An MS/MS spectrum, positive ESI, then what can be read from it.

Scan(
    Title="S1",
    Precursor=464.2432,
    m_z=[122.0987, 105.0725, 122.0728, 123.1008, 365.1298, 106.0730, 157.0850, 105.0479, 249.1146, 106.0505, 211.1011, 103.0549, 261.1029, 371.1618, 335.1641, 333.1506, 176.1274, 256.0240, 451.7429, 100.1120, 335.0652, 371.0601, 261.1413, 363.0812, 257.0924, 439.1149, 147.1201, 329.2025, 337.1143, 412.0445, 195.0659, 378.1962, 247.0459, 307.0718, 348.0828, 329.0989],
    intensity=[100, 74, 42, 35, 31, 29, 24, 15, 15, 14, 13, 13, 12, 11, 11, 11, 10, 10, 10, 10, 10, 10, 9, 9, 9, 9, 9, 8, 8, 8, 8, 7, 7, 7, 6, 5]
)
Low-mass fragments fit 103.0549 C8H7+, 100.1120 C6H14N+. Formula: undetermined. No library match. Retention time: 0.9 min.

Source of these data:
Source: Homo sapiens
Acquired on: maXis
Material: skin swab
Treatment: decomposition of donor body outdoors
Method: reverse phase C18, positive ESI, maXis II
Extract: 80% methanol
Clinical group: deceased
Study: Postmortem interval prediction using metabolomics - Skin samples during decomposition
